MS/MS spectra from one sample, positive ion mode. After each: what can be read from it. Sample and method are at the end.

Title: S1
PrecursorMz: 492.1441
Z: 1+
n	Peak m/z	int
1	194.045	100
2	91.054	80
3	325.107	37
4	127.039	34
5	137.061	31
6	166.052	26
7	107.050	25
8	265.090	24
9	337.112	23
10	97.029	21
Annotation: Best ion formula, uncertain: C22H24ClFN5O5+. Elutes at 3.6 min.
Annotated peaks: 265.090: C14H15ClFN2+; 166.052: C6H5FN5+; 137.061: C5H10FO3+; 107.050: C4H8FO2+; 91.054: C7H7+

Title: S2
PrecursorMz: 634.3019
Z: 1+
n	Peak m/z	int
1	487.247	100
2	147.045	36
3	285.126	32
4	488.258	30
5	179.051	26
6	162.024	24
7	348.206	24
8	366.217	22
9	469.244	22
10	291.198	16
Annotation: C28H48N3O11S+; most likely C28H47N3O11S as [M+H]+. No structure assigned. A better scan would help confirm this. Elutes at 3.4 min.
Annotated peaks: 348.206: C22H26N3O+; 291.198: C15H31O3S+; 285.126: C13H21N2O3S+; 179.051: C8H9N3S+•; 162.024: C8H6N2S+•; 147.045: C9H7O2+
Structure candidates for C28H47N3O11S [M+H]+, most likely first: 0.11 CCCCCC(O)C=CC1C(SCC(NC(=O)CCC(N)C(=O)O)C(=O)NCC(=O)O)CC(O)C1CC(O)CCC(=O)O (in silico); 0.89 other

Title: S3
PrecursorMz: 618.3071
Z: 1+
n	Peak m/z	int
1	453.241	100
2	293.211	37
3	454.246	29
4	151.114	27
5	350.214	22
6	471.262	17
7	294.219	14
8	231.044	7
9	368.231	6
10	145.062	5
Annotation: Best ion formula, uncertain: C28H48N3O10S+. Elutes at 3.5 min.
Annotated peaks: 471.262: C21H43O9S+ (C7H5N3O lost); 350.214: C20H32NO2S+; 293.211: C18H29O3+
Structure candidates for C28H47N3O10S [M+H]+, most likely first: 0.13 CCCCCC(O)C(C=CC(=O)CCCCCCCC(=O)O)SCC(NC(=O)CCC(N)C(=O)O)C(=O)NCC(=O)O (in silico); 0.87 other

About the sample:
Source: Zea mays with Bacillus subtilis
Acquired on: Q-Exactive
Preparation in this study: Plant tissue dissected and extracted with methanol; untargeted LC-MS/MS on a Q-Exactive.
Run details: treatment: Bacillus subtilis inoculation; material: corn plant tissue; extract: methanol
Project: Corn-Bacillus Interaction V
